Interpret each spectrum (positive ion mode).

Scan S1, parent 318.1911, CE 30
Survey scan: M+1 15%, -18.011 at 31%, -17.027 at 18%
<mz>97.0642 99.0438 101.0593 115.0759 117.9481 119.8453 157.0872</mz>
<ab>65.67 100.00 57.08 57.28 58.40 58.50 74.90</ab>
<assignment>"C6H9O+" "C5H7O2+" "C5H9O2+" "C6H11O2+" "" "" ""</assignment>
ID: Ion C15H28NO6+, likely [M+NH4]+ of C15H24O6; structure open. Confidence 0.88. RT = 1058 s

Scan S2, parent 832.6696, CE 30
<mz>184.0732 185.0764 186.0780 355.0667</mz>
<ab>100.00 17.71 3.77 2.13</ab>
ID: Likely the lipid PC 39:1 (C47H92NO8P, [M+H]+). The selected precursor is its M+2 isotope peak. Confidence 0.79. The spectrum may be mixed. RT = 1060 s

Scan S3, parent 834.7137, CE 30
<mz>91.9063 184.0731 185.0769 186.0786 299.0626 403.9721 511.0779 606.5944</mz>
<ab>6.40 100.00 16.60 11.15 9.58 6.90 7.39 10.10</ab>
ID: Likely siloxane background ion. This scan alone may not settle the call. Confidence 0.93. The spectrum may be mixed. RT = 1059 s

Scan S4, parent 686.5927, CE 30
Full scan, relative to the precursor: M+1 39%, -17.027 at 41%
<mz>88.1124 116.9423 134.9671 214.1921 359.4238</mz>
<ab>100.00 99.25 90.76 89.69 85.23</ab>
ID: Ion formula C40H80NO7+; adduct and structure open. This scan alone may not settle the call. RT = 1059 s

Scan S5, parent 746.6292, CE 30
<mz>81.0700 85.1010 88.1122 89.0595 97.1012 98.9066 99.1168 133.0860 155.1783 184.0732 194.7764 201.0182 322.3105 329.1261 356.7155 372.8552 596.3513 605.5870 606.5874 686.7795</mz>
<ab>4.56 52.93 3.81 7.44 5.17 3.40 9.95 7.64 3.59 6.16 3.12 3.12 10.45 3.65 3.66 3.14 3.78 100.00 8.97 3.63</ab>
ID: Ranked ion formulas (unconfirmed): C46H84NO6+ (score 0.90, explains 65%). The first would be C46H80O6 as [M+NH4]+. Under C46H84NO6+: fragment formulas: 605.5870 C40H77O3+, 322.3105 C21H40NO+, 99.1168 C7H15+, 97.1012 C7H13+, 85.1010 C6H13+, 81.0700 C6H9+. The spectrum may be mixed. RT = 1062 s

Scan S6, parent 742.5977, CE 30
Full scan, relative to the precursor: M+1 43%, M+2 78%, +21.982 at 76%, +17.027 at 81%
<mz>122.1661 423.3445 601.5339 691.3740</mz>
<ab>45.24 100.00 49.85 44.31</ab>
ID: Best ion formula, uncertain: C46H80NO6+. This scan alone may not settle the call. RT = 1059 s

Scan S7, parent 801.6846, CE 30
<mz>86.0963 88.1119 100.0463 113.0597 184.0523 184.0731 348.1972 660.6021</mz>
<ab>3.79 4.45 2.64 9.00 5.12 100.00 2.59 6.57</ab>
<assignment>"" "C5H14N+" "" "C6H9O2+" "" "C5H15NO4P+" "" "C39H83NO4P+"</assignment>
ID: Likely the lipid SM 41:1;O2 (C46H93N2O6P, [M+H]+). Confidence 0.80. The spectrum may be mixed. RT = 1061 s

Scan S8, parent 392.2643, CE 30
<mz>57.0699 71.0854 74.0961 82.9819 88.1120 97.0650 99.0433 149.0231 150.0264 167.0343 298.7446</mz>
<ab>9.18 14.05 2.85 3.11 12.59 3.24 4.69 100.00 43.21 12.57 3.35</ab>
<assignment>"C4H9+" "C5H11+" "" "" "C5H14N+" "" "C5H7O2+" "C8H5O3+" "" "C8H7O4+" ""</assignment>
ID: Best ion formula, uncertain: C19H38NO7+. This ion alone may not settle the call. Confidence 0.72. The spectrum may be mixed. RT = 1059 s

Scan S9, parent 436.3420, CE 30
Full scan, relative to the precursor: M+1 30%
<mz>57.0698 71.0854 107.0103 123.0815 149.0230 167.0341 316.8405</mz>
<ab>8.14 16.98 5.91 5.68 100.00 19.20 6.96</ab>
<assignment>"C4H9+" "C5H11+" "" "" "C8H5O3+" "C8H7O4+" ""</assignment>
ID: Ion C26H46NO4+, likely [M+NH4]+ of C26H42O4; structure open. Confidence 0.92. RT = 1060 s.
Ranked candidates for C26H42O4 [M+NH4]+: Dinonyl phthalate, CCCCCCCCCOC(=O)c1ccccc1C(=O)OCCCCCCCCC (0.11); Octyl decyl phthalate, CCCCCCCCCCOC(=O)c1ccccc1C(=O)OCCCCCCCC (0.05); 1-O-heptyl 2-O-undecyl benzene-1,2-dicarboxylate, CCCCCCCCCCCOC(=O)c1ccccc1C(=O)OCCCCCCC (0.04); bis(2-ethylheptyl) benzene-1,2-dicarboxylate, CCCCCC(CC)COC(=O)c1ccccc1C(=O)OCC(CC)CCCCC (0.03); other (0.77)

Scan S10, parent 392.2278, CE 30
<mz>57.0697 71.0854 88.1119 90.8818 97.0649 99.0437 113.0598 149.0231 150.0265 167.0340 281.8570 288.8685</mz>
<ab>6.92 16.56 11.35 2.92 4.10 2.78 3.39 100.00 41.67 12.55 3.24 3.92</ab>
<assignment>"C4H9+" "C5H11+" "" "" "C6H9O+" "" "" "C8H5O3+" "" "C8H7O4+" "" ""</assignment>
ID: Best ion formula, uncertain: C18H34NO8+. This spectrum alone may not be enough to confirm it. Confidence 0.59. The spectrum may be mixed. RT = 1061 s

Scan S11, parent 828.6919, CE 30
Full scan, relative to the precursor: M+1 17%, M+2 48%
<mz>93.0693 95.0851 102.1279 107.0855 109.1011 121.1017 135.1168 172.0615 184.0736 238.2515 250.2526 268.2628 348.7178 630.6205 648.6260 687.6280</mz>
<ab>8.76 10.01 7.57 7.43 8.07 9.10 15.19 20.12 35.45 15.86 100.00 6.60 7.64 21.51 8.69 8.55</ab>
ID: Small ions: 172.0615 C8H6N5+, 135.1168 C10H15+, 109.1011 C8H13+, 107.0855 C8H11+, 102.1279 C6H16N+, 95.0851 C7H11+, 93.0693 C7H9+. RT = 1059 s

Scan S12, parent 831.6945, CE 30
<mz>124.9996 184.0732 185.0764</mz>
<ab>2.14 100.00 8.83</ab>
<assignment>"" "C5H15NO4P+" ""</assignment>
ID: Ion C47H96N2O7P+, likely [M+H]+ of C47H95N2O7P; structure open. Confidence 0.85. The spectrum may be mixed. RT = 1058 s

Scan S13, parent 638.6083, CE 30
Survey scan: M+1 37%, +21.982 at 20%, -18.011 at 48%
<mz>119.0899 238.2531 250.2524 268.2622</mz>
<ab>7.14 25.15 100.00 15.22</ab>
<assignment>"" "C16H32N+" "C17H32N+" "C17H34NO+"</assignment>
ID: Likely the lipid Cer 40:1;O3 (C40H79NO4, [M+H]+). Confidence 0.86. RT = 1062 s

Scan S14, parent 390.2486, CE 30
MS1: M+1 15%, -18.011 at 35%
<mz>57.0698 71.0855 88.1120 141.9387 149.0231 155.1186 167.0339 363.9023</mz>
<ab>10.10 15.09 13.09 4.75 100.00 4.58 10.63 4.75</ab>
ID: Small ions: 88.1120 C5H14N+, 71.0855 C5H11+, 57.0698 C4H9+. RT = 1060 s

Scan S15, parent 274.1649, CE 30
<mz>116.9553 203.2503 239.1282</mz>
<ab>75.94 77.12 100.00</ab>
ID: Ion formula C13H24NO5+; adduct and structure open. This scan alone may not settle the call. The spectrum may be mixed. RT = 1059 s

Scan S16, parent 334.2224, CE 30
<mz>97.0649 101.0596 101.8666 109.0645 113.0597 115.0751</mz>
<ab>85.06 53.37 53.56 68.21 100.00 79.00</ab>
<assignment>"C6H9O+" "C5H9O2+" "" "C7H9O+" "C6H9O2+" "C6H11O2+"</assignment>
ID: Best ion formula, uncertain: C16H32NO6+. Confidence 0.89. The spectrum may be mixed. RT = 1060 s

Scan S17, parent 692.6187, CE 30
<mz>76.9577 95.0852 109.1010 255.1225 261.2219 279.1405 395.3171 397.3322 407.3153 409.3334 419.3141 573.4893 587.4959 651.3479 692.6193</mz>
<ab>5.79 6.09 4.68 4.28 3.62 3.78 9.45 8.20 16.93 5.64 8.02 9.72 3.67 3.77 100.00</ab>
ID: Small ions: 109.1010 C8H13+, 95.0852 C7H11+. The spectrum may be mixed. RT = 1059 s

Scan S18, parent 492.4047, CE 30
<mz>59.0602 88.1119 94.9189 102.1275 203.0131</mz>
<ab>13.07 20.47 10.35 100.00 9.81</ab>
<assignment>"" "C5H14N+" "" "C6H16N+" ""</assignment>
ID: Best ion formula, uncertain: C30H54NO4+. Confidence 0.81. The spectrum may be mixed. RT = 1059 s

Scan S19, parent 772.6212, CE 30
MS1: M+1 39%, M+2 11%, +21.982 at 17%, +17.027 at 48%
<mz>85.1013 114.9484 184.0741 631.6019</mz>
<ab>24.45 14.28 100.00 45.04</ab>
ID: Best ion formula, uncertain: C44H87NO7P+. This scan alone may not settle the call. RT = 1060 s

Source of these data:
Sample origin: Caenorhabditis elegans
Acquired on: Thermo Orbitrap ID-X Tribrid
Material: whole worms (day 1 adults)
Time: day 1 adult
Method: positive mode lipidomics, C18
Genotype: wild type
Medium: NGM plates with OP50, 51 mM NaCl
Sample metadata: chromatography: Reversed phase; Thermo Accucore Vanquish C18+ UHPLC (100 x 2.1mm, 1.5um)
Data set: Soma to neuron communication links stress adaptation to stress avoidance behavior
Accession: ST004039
